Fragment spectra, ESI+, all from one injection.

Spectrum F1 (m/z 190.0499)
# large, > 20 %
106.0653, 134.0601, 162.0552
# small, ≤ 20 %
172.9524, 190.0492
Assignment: Likely formula C10H7NO3 ([M+H]+, ion C10H8NO3+). RT 39 s.
Peak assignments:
  106.0653 C7H8N+ (C3O3 lost)
  134.0601 C8H8NO+ (C2O2 lost)
  162.0552 C9H8NO2+ (CO lost)
  190.0492 precursor

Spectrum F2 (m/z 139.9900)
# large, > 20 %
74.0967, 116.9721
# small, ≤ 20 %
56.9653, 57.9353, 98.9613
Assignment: Reads as inorganic or metal-containing ion. RT 217 s.

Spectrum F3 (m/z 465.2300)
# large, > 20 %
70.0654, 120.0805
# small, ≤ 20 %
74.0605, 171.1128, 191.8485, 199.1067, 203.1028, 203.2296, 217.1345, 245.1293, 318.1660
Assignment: Tentative formulas, best first: C17H33N6O9+ 0.09. Fragments with one fitting formula: 171.1128 C8H15N2O2+, 120.0805 C8H10N+, 74.0605 C3H8NO+, 70.0654 C4H8N+. Commonly read as 120.0805 (phenylalanine immonium), 70.0654 (proline immonium), though other structures fit. RT 230 s.

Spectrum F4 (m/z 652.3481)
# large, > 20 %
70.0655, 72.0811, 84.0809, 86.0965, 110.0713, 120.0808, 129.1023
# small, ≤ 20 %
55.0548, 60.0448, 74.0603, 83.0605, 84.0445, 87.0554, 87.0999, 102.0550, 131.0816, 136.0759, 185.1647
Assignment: Fragments with one fitting formula: 136.0759 C8H10NO+, 131.0816 C5H11N2O2+, 129.1023 C6H13N2O+, 120.0808 C8H10N+, 110.0713 C5H8N3+, 102.0550 C4H8NO2+, 87.0554 C3H7N2O+, 86.0965 C5H12N+, 84.0809 C5H10N+, 84.0445 C4H6NO+, 83.0605 C4H7N2+, 74.0603 C3H8NO+, 72.0811 C4H10N+, 70.0655 C4H8N+, 60.0448 C2H6NO+, 55.0548 C4H7+. Commonly read as 120.0808 (phenylalanine immonium), 110.0713 (histidine immonium), 86.0965 (leucine or isoleucine immonium), though other structures fit. RT 264 s.

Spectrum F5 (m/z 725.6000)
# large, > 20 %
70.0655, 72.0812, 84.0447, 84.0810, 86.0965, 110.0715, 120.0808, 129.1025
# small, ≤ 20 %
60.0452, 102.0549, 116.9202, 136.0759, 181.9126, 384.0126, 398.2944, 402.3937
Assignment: Fragments with one fitting formula: 136.0759 C8H10NO+, 129.1025 C6H13N2O+, 120.0808 C8H10N+, 110.0715 C5H8N3+, 102.0549 C4H8NO2+, 86.0965 C5H12N+, 84.0810 C5H10N+, 84.0447 C4H6NO+, 72.0812 C4H10N+, 70.0655 C4H8N+. Commonly read as 120.0808 (phenylalanine immonium), 110.0715 (histidine immonium), 86.0965 (leucine or isoleucine immonium), though other structures fit. RT 266 s.

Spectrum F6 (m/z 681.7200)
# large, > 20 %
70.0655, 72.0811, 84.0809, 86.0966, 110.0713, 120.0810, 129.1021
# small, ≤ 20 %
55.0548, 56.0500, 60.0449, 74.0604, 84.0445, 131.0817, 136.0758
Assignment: Fragments with one fitting formula: 136.0758 C8H10NO+, 129.1021 C6H13N2O+, 120.0810 C8H10N+, 110.0713 C5H8N3+, 86.0966 C5H12N+, 84.0809 C5H10N+, 84.0445 C4H6NO+, 74.0604 C3H8NO+, 72.0811 C4H10N+, 70.0655 C4H8N+, 60.0449 C2H6NO+, 55.0548 C4H7+. Commonly read as 120.0810 (phenylalanine immonium), 110.0713 (histidine immonium), 86.0966 (leucine or isoleucine immonium), though other structures fit. RT 267 s.

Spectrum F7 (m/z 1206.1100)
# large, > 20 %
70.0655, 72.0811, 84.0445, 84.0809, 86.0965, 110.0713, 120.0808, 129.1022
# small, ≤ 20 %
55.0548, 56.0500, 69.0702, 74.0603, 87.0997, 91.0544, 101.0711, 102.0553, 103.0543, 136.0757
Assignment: Fragments with one fitting formula: 136.0757 C8H10NO+, 129.1022 C6H13N2O+, 120.0808 C8H10N+, 110.0713 C5H8N3+, 103.0543 C8H7+, 101.0711 C4H9N2O+, 86.0965 C5H12N+, 84.0809 C5H10N+, 84.0445 C4H6NO+, 74.0603 C3H8NO+, 72.0811 C4H10N+, 70.0655 C4H8N+, 69.0702 C5H9+, 56.0500 C3H6N+, 55.0548 C4H7+. Commonly read as 136.0757 (tyrosine immonium), 120.0808 (phenylalanine immonium), 110.0713 (histidine immonium), though other structures fit. RT 270 s.

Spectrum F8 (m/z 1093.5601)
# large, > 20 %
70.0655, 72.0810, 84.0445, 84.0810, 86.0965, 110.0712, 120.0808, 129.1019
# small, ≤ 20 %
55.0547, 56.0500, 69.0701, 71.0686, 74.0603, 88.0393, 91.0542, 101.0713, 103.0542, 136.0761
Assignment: Fragments with one fitting formula: 136.0761 C8H10NO+, 120.0808 C8H10N+, 110.0712 C5H8N3+, 101.0713 C4H9N2O+, 88.0393 C3H6NO2+, 86.0965 C5H12N+, 84.0810 C5H10N+, 84.0445 C4H6NO+, 72.0810 C4H10N+, 70.0655 C4H8N+, 56.0500 C3H6N+, 55.0547 C4H7+. Commonly read as 120.0808 (phenylalanine immonium), 110.0712 (histidine immonium), 86.0965 (leucine or isoleucine immonium), though other structures fit. RT 272 s.

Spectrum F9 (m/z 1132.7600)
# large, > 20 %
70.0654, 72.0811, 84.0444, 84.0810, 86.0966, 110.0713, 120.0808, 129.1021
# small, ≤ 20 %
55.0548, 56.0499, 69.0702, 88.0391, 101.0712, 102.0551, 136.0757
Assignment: Fragments with one fitting formula: 136.0757 C8H10NO+, 129.1021 C6H13N2O+, 120.0808 C8H10N+, 110.0713 C5H8N3+, 102.0551 C4H8NO2+, 101.0712 C4H9N2O+, 88.0391 C3H6NO2+, 86.0966 C5H12N+, 84.0810 C5H10N+, 84.0444 C4H6NO+, 72.0811 C4H10N+, 70.0654 C4H8N+, 69.0702 C5H9+, 56.0499 C3H6N+, 55.0548 C4H7+. Commonly read as 136.0757 (tyrosine immonium), 120.0808 (phenylalanine immonium), 110.0713 (histidine immonium), though other structures fit. RT 280 s.

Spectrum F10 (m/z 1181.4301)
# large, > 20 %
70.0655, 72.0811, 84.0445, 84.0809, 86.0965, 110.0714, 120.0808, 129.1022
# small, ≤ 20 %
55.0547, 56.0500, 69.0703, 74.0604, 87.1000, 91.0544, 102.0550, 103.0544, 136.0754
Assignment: Fragments with one fitting formula: 136.0754 C8H10NO+, 129.1022 C6H13N2O+, 120.0808 C8H10N+, 110.0714 C5H8N3+, 103.0544 C8H7+, 102.0550 C4H8NO2+, 91.0544 C7H7+, 86.0965 C5H12N+, 84.0809 C5H10N+, 84.0445 C4H6NO+, 74.0604 C3H8NO+, 72.0811 C4H10N+, 70.0655 C4H8N+, 69.0703 C5H9+, 56.0500 C3H6N+, 55.0547 C4H7+. Commonly read as 120.0808 (phenylalanine immonium), 110.0714 (histidine immonium), 86.0965 (leucine or isoleucine immonium), though other structures fit. RT 280 s.

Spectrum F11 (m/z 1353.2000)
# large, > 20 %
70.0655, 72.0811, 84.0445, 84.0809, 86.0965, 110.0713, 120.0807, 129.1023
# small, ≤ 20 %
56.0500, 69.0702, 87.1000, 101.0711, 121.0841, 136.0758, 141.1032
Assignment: Fragments with one fitting formula: 136.0758 C8H10NO+, 129.1023 C6H13N2O+, 120.0807 C8H10N+, 110.0713 C5H8N3+, 101.0711 C4H9N2O+, 86.0965 C5H12N+, 84.0809 C5H10N+, 84.0445 C4H6NO+, 72.0811 C4H10N+, 70.0655 C4H8N+, 69.0702 C5H9+, 56.0500 C3H6N+. Commonly read as 136.0758 (tyrosine immonium), 120.0807 (phenylalanine immonium), 110.0713 (histidine immonium), though other structures fit. RT 281 s.

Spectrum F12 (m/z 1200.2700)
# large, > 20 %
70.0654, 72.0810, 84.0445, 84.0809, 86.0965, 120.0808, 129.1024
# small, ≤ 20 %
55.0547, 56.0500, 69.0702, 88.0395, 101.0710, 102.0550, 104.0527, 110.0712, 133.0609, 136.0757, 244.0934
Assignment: Fragments with one fitting formula: 136.0757 C8H10NO+, 129.1024 C6H13N2O+, 120.0808 C8H10N+, 110.0712 C5H8N3+, 102.0550 C4H8NO2+, 101.0710 C4H9N2O+, 88.0395 C3H6NO2+, 86.0965 C5H12N+, 84.0809 C5H10N+, 84.0445 C4H6NO+, 72.0810 C4H10N+, 70.0654 C4H8N+, 69.0702 C5H9+, 56.0500 C3H6N+, 55.0547 C4H7+. Commonly read as 136.0757 (tyrosine immonium), 120.0808 (phenylalanine immonium), 110.0712 (histidine immonium), though other structures fit. RT 286 s.

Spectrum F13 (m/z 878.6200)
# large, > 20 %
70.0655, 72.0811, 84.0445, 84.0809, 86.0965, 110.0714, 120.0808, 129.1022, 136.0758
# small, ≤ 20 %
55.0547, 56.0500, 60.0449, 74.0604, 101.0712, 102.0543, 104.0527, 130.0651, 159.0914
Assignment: Fragments with one fitting formula: 159.0914 C10H11N2+, 136.0758 C8H10NO+, 130.0651 C9H8N+, 129.1022 C6H13N2O+, 120.0808 C8H10N+, 110.0714 C5H8N3+, 101.0712 C4H9N2O+, 86.0965 C5H12N+, 84.0809 C5H10N+, 84.0445 C4H6NO+, 74.0604 C3H8NO+, 72.0811 C4H10N+, 70.0655 C4H8N+, 60.0449 C2H6NO+, 56.0500 C3H6N+, 55.0547 C4H7+. Commonly read as 159.0914 (tryptophan immonium), 136.0758 (tyrosine immonium), 120.0808 (phenylalanine immonium), though other structures fit. RT 289 s.

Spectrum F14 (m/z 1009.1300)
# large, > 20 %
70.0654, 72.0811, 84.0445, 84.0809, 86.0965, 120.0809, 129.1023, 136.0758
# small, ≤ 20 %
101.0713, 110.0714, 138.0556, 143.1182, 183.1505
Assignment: Fragments with one fitting formula: 138.0556 C7H8NO2+, 136.0758 C8H10NO+, 129.1023 C6H13N2O+, 120.0809 C8H10N+, 110.0714 C5H8N3+, 101.0713 C4H9N2O+, 86.0965 C5H12N+, 84.0809 C5H10N+, 84.0445 C4H6NO+, 72.0811 C4H10N+, 70.0654 C4H8N+. Commonly read as 136.0758 (tyrosine immonium), 120.0809 (phenylalanine immonium), 110.0714 (histidine immonium), though other structures fit. RT 302 s.

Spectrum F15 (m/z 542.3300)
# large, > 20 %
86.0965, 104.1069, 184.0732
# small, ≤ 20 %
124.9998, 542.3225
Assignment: Tentative formulas, best first: C26H49NNaO9+ 0.31. Fragments with one fitting formula: 104.1069 C5H14NO+, 86.0965 C5H12N+. Commonly read as 104.1069 (choline), though other structures fit. RT 310 s.

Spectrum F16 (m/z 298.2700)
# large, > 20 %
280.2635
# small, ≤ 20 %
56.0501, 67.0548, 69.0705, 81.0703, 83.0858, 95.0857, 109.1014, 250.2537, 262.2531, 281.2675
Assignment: Fragments with one fitting formula: 95.0857 C7H11+, 83.0858 C6H11+, 81.0703 C6H9+, 69.0705 C5H9+, 67.0548 C5H7+. RT 327 s.

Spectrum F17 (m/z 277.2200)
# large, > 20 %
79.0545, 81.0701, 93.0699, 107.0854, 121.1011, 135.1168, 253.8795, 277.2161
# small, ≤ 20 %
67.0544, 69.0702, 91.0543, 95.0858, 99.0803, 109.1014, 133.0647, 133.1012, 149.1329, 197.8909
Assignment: Tentative formulas, best first: C15H33O2S+ 0.13. Fragments with one fitting formula: 69.0702 C5H9+, 67.0544 C5H7+. RT 334 s.

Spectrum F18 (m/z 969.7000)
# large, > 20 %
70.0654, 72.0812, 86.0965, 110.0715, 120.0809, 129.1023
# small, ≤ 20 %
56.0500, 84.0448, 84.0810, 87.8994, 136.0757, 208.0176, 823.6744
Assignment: Fragments with one fitting formula: 136.0757 C8H10NO+, 129.1023 C6H13N2O+, 120.0809 C8H10N+, 110.0715 C5H8N3+, 86.0965 C5H12N+, 84.0810 C5H10N+, 84.0448 C4H6NO+, 72.0812 C4H10N+, 70.0654 C4H8N+, 56.0500 C3H6N+. Commonly read as 120.0809 (phenylalanine immonium), 110.0715 (histidine immonium), 86.0965 (leucine or isoleucine immonium), though other structures fit. RT 356 s.

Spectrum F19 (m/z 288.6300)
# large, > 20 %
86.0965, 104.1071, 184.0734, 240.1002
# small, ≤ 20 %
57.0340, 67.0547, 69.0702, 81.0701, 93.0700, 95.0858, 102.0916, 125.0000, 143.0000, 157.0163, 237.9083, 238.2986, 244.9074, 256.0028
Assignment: Fragments with one fitting formula: 86.0965 C5H12N+, 81.0701 C6H9+, 69.0702 C5H9+, 67.0547 C5H7+, 57.0340 C3H5O+. RT 361 s.

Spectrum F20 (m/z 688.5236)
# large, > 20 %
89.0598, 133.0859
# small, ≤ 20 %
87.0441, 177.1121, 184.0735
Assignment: Likely formula C34H70O12 ([M+NH4]+, ion C34H74NO12+). Class: Organooxygen compounds. RT 413 s.
Structure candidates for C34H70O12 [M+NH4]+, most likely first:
  CCCCCCCCCCCCOCCOCCOCCOCCOCCOCCOCCOCCOCCOCCOCCO: 0.36
  CCCCCCCCCCC(C)OCCOCCOCCOCCOCCOCCOCCOCCOCCOCCOCCO (in silico): 0.04
  none of these: 0.60
Peak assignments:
  87.0441 C4H7O2+
  89.0598 C4H9O2+
  133.0859 C6H13O3+
  177.1121 C8H17O4+
  184.0735 C9H12O4+•

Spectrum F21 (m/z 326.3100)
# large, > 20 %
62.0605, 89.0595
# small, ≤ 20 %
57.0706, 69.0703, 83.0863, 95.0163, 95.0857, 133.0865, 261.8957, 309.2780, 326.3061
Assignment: Fragments with one fitting formula: 89.0595 C4H9O2+, 69.0703 C5H9+, 62.0605 C2H8NO+. Commonly read as 89.0595 (polyethylene glycol unit), though other structures fit. RT 444 s.

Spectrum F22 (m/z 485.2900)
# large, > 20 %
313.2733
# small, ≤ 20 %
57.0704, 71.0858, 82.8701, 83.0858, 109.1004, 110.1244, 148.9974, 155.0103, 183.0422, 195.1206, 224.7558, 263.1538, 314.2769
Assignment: Fragments with one fitting formula: 83.0858 C6H11+, 71.0858 C5H11+, 57.0704 C4H9+. RT 471 s.

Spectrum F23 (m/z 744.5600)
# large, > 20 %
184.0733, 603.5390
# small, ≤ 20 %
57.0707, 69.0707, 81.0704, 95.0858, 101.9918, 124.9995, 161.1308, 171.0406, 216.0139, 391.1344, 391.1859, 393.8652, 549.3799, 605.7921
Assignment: Fragments with one fitting formula: 171.0406 C6H7N2O4+, 95.0858 C7H11+, 81.0704 C6H9+. RT 502 s.

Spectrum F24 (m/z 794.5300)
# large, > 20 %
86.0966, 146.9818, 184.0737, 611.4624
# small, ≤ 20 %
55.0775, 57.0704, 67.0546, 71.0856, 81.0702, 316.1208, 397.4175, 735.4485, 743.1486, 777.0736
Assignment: Ion formula probably C42H78NNaO9P+. RT 541 s.
Peak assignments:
  57.0704 C4H9+
  67.0546 C5H7+
  71.0856 C5H11+
  81.0702 C6H9+
  86.0966 C5H12N+
  146.9818 C2H5NaO4P+
  611.4624 C37H64NaO5+

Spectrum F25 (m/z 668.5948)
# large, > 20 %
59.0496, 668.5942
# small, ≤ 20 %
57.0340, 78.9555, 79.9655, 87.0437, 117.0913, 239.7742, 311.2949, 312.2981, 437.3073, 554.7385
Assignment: Likely the lipid Cer 42:3;O2 (C42H79NO3, [M+Na]+). Another ion of the same compound would help confirm this. RT 560 s.
Peak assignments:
  57.0340 C3H5O+
  59.0496 C3H7O+
  87.0437 C4H7O2+
  117.0913 C6H13O2+
  311.2949 C20H39O2+
  668.5942 precursor

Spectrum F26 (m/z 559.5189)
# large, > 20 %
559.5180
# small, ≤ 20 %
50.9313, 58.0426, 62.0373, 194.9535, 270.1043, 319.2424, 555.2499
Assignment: Ion formula probably C34H68N2NaO2+. Another ion of the same compound would help confirm this. RT 597 s.

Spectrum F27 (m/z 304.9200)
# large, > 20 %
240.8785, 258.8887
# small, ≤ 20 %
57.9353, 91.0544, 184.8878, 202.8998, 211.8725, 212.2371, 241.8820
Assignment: Reads as inorganic or metal-containing ion. RT 712 s.

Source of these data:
Species: Mus musculus
MS platform: Q Exactive
Study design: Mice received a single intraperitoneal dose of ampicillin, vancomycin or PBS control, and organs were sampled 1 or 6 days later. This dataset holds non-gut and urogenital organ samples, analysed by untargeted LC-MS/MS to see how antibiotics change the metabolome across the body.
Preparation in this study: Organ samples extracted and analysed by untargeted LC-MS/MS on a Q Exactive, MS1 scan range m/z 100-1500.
Sex: female
Material: lung
Data set: ABX 3D Mouse Plates 22-28
